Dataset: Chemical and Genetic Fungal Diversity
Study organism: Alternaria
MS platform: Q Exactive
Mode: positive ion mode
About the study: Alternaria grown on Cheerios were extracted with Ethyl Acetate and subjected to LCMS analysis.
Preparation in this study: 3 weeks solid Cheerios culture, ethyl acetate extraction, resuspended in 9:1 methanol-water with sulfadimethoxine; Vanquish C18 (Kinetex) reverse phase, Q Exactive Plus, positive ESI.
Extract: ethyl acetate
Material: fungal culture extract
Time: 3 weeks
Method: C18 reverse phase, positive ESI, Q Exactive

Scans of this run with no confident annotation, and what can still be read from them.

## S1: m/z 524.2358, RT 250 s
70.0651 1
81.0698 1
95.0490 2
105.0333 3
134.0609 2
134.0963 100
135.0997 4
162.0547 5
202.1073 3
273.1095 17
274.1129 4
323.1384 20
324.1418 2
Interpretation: By mass alone: 134.0963 C9H12N+. Tentative formulas, best first: C26H35N3NaO7+ 0.09. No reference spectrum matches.

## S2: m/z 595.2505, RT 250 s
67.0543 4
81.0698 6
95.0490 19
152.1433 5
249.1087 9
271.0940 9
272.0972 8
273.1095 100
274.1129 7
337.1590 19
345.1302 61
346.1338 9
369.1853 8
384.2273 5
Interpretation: By mass alone: 95.0490 C6H7O+, 81.0698 C6H9+. No formula scored well. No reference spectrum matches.

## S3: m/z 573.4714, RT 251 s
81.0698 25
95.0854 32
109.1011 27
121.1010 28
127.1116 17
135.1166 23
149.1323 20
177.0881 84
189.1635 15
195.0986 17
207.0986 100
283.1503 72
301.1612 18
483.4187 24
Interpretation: By mass alone: 149.1323 C11H17+, 135.1166 C10H15+, 127.1116 C8H15O+, 121.1010 C9H13+, 109.1011 C8H13+, 95.0854 C7H11+, 81.0698 C6H9+. No formula scored well. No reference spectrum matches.

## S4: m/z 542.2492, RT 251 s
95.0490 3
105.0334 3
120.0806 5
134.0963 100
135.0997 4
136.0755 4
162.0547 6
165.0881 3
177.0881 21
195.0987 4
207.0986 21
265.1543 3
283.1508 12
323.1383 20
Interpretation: By mass alone: 134.0963 C9H12N+, 120.0806 C8H10N+. No formula scored well. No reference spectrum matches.

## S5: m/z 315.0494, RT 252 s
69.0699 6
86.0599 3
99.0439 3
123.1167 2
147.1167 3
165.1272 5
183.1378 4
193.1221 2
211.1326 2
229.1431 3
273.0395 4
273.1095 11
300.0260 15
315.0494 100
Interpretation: Likely formula C16H10O7 ([M+H]+, ion C16H11O7+).

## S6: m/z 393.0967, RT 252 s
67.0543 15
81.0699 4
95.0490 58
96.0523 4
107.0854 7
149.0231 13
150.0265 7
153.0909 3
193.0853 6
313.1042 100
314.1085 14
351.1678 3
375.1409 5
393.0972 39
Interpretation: Tentative composition C17H22NaO7S+. Confidence 0.51.
Peaks:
393.0972: C17H22NaO7S+ precursor
313.1042: C16H18NaO5+ loss of CH4O2S
193.0853: C11H13O3+
149.0231: C8H5O3+
107.0854: C8H11+
95.0490: C6H7O+
81.0699: C6H9+
67.0543: C5H7+

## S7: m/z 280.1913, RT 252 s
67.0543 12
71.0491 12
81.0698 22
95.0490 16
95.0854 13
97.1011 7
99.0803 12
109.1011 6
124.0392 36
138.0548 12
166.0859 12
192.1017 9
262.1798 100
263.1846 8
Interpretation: Tentative composition C16H26NO3+. A better scan would help confirm this. Confidence 0.66.
Peaks:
262.1798: C16H24NO2+ loss of H2O
192.1017: C11H14NO2+ loss of C5H12O
166.0859: C9H12NO2+ loss of C7H14O
138.0548: C7H8NO2+ loss of C9H18O
124.0392: C6H6NO2+ loss of C10H20O
109.1011: C8H13+ loss of C8H13NO3
99.0803: C6H11O+ loss of C10H15NO2
97.1011: C7H13+ loss of C9H13NO3
95.0854: C7H11+ loss of C9H15NO3
95.0490: C6H7O+ loss of C10H19NO2
81.0698: C6H9+ loss of C10H17NO3
71.0491: C4H7O+
67.0543: C5H7+
Chance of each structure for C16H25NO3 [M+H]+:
deoxyakanthomycin, CC1CC(C)C(c2c(O)ccnc2O)C(C)C(C)(O)C1 30%
something else 70%

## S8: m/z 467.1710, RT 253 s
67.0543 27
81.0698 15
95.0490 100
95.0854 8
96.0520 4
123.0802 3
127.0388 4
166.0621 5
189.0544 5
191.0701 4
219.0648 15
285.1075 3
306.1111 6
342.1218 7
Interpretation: By mass alone: 95.0854 C7H11+, 95.0490 C6H7O+, 81.0698 C6H9+, 67.0543 C5H7+. No formula scored well. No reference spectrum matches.

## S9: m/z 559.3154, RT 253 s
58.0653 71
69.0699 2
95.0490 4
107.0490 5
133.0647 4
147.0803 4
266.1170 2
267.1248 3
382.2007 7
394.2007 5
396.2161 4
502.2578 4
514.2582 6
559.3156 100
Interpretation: Tentative composition C34H43N2O5+. Confidence 0.72.
Peaks:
559.3156: C34H43N2O5+ precursor
514.2582: C32H36NO5+ loss of C2H7N
502.2578: C31H36NO5+ loss of C3H7N
396.2161: C24H30NO4+ loss of C10H13NO
394.2007: C24H28NO4+ loss of C10H15NO
382.2007: C23H28NO4+ loss of C11H15NO
147.0803: C10H11O+
133.0647: C9H9O+
107.0490: C7H7O+
95.0490: C6H7O+
58.0653: C3H8N+

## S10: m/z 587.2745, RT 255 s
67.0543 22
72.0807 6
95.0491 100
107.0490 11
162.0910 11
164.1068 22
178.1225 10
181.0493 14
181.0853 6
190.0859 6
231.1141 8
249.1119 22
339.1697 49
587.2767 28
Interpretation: Tentative composition C34H39N2O7+. Confidence 0.75.
Peaks:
587.2767: C34H39N2O7+ precursor
339.1697: C20H23N2O3+
249.1119: C14H17O4+
190.0859: C11H12NO2+
181.0853: C10H13O3+
181.0493: C9H9O4+
178.1225: C11H16NO+
164.1068: C10H14NO+
162.0910: C10H12NO+
107.0490: C7H7O+
95.0491: C6H7O+
72.0807: C4H10N+
67.0543: C5H7+

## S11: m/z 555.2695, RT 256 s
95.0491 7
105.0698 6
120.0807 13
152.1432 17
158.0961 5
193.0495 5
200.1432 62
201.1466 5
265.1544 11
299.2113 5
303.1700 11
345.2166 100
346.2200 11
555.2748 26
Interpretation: By mass alone: 158.0961 C11H12N+, 152.1432 C10H18N+, 120.0807 C8H10N+, 105.0698 C8H9+, 95.0491 C6H7O+. No formula scored well. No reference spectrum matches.

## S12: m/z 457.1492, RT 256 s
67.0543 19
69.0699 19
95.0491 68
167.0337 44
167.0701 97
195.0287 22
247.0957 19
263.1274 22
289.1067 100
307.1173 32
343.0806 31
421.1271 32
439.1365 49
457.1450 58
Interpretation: Neutral losses: 2 H2O to 421.1271. Tentative formulas, best first: C24H25O9+ 0.86. If C24H25O9+: fragment formulas: 421.1271 C24H21O7+, 343.0806 C18H15O7+, 307.1173 C16H19O6+, 289.1067 C16H17O5+, 263.1274 C15H19O4+, 247.0957 C14H15O4+, 195.0287 C9H7O5+, 167.0701 C9H11O3+, 167.0337 C8H7O4+, 95.0491 C6H7O+, 69.0699 C5H9+, 67.0543 C5H7+. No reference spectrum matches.

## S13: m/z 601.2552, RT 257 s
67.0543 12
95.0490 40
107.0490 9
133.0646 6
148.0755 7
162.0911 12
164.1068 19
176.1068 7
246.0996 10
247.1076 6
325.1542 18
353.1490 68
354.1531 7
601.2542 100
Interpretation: By mass alone: 164.1068 C10H14NO+, 107.0490 C7H7O+, 95.0490 C6H7O+, 67.0543 C5H7+. No formula scored well. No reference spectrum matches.

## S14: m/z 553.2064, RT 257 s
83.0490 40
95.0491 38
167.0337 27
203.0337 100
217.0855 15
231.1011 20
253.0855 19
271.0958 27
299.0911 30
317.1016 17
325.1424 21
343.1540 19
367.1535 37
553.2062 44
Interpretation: Likely formula C30H32O10 ([M+H]+, ion C30H33O10+). Confidence 0.86.
Peaks:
553.2062: C30H33O10+ precursor
367.1535: C22H23O5+ loss of C8H10O5
343.1540: C20H23O5+
325.1424: C20H21O4+
317.1016: C17H17O6+
299.0911: C17H15O5+
271.0958: C16H15O4+
253.0855: C16H13O3+
231.1011: C14H15O3+
217.0855: C13H13O3+
203.0337: C11H7O4+
167.0337: C8H7O4+
95.0491: C6H7O+
83.0490: C5H7O+

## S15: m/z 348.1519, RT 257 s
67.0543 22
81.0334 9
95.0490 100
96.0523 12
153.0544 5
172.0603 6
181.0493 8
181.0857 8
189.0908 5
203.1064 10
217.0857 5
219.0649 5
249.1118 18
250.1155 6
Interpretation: By mass alone: 172.0603 C7H10NO4+, 153.0544 C8H9O3+, 95.0490 C6H7O+, 81.0334 C5H5O+, 67.0543 C5H7+. No formula scored well. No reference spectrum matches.

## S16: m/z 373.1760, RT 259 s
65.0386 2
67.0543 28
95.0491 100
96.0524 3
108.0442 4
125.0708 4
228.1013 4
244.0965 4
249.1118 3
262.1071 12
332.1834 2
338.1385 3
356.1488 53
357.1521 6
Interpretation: Neutral losses: NH3 to 356.1488. Tentative formulas, best first: C20H25N2O5+ 0.77. If C20H25N2O5+: fragment formulas: 356.1488 C20H22NO5+, 262.1071 C14H16NO4+, 125.0708 C6H9N2O+, 95.0491 C6H7O+, 67.0543 C5H7+. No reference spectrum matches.

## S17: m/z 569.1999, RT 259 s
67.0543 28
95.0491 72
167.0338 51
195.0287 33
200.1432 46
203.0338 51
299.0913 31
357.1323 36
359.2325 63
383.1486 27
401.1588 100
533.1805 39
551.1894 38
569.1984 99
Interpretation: Neutral losses: H2O to 551.1894. By mass alone: 95.0491 C6H7O+, 67.0543 C5H7+. Tentative formulas, best first: C22H37N2O13S+ 0.12. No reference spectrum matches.

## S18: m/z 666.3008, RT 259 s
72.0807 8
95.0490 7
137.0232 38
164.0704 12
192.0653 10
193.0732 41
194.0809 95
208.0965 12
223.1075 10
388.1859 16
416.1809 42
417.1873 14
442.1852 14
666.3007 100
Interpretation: By mass alone: 95.0490 C6H7O+, 72.0807 C4H10N+. Tentative formulas, best first: C35H44N3O10+ 0.15. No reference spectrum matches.

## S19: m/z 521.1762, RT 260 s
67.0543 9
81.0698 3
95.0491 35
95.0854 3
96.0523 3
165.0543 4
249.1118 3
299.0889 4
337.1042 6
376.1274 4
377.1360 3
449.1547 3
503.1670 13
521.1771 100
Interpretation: Tentative composition C27H30NaO9+. A better scan would help confirm this. Confidence 0.67.
Peaks:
521.1771: C27H30NaO9+ precursor
503.1670: C27H28NaO8+ loss of H2O
377.1360: C21H22NaO5+ loss of C6H8O4
376.1274: C21H21NaO5+•
337.1042: C18H18NaO5+ loss of C9H12O4
299.0889: C15H16NaO5+
249.1118: C14H17O4+
165.0543: C9H9O3+
95.0854: C7H11+
95.0491: C6H7O+
81.0698: C6H9+
67.0543: C5H7+

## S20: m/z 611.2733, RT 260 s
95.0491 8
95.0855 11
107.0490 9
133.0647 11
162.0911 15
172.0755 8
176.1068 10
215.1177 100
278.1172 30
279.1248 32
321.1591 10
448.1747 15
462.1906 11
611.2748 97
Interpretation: By mass alone: 107.0490 C7H7O+, 95.0855 C7H11+, 95.0491 C6H7O+. Tentative formulas, best first: C28H43N4O9S+ 0.13. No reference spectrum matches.

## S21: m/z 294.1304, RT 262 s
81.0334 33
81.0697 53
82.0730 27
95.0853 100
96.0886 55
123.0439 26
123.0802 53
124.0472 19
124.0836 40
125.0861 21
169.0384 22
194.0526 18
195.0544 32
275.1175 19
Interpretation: By mass alone: 123.0802 C8H11O+, 123.0439 C7H7O2+, 95.0853 C7H11+, 81.0697 C6H9+, 81.0334 C5H5O+. No formula scored well. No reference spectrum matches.

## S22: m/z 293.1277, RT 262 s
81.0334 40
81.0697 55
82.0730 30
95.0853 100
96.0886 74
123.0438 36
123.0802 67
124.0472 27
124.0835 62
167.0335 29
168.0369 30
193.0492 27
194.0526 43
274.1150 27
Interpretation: By mass alone: 123.0802 C8H11O+, 123.0438 C7H7O2+, 95.0853 C7H11+, 81.0697 C6H9+, 81.0334 C5H5O+. No formula scored well. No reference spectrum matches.

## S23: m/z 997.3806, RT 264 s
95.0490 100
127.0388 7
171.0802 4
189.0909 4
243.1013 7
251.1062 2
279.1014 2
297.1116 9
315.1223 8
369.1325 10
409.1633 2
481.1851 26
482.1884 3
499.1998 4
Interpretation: By mass alone: 127.0388 C6H7O3+, 95.0490 C6H7O+. No formula scored well. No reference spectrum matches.

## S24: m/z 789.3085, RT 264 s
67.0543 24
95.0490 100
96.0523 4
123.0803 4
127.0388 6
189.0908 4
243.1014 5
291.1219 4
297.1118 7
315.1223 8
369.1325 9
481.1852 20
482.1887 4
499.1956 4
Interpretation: By mass alone: 127.0388 C6H7O3+, 95.0490 C6H7O+, 67.0543 C5H7+. No formula scored well. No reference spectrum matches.

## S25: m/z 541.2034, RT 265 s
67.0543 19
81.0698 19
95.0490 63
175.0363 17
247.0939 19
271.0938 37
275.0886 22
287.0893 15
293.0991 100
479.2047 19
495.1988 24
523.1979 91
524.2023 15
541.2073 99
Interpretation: Neutral losses: CH2O2 to 495.1988. By mass alone: 95.0490 C6H7O+, 81.0698 C6H9+, 67.0543 C5H7+. No formula scored well. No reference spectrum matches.

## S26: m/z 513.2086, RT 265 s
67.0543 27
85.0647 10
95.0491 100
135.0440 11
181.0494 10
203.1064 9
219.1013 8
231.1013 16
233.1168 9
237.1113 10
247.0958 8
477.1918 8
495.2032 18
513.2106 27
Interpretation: Tentative composition C26H34NaO9+. Another ion of the same compound would help confirm this. Confidence 0.76.
Peaks:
513.2106: C26H34NaO9+ precursor
247.0958: C14H15O4+
237.1113: C13H17O4+
233.1168: C14H17O3+
231.1013: C14H15O3+
219.1013: C13H15O3+
203.1064: C13H15O2+
181.0494: C9H9O4+
135.0440: C8H7O2+
95.0491: C6H7O+
85.0647: C5H9O+
67.0543: C5H7+

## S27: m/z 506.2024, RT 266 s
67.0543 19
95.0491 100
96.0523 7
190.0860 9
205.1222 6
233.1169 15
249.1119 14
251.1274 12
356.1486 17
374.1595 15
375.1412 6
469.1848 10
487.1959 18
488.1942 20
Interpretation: Tentative composition C26H28N5O6+. Confidence 0.90.
Peaks:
356.1486: C20H22NO5+ loss of C6H6N4O
251.1274: C14H19O4+
249.1119: C14H17O4+
233.1169: C14H17O3+
205.1222: C13H17O2+
190.0860: C11H12NO2+
95.0491: C6H7O+
67.0543: C5H7+

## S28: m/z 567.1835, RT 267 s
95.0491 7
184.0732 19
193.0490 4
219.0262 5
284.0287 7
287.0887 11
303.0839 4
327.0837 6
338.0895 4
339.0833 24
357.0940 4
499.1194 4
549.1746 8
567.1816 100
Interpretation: By mass alone: 95.0491 C6H7O+. No formula scored well. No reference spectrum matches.

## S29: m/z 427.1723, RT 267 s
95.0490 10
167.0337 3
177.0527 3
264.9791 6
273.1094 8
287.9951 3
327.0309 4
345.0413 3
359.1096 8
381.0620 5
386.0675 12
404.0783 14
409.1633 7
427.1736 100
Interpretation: Likely formula C22H28O7 ([M+Na]+, ion C22H28NaO7+).
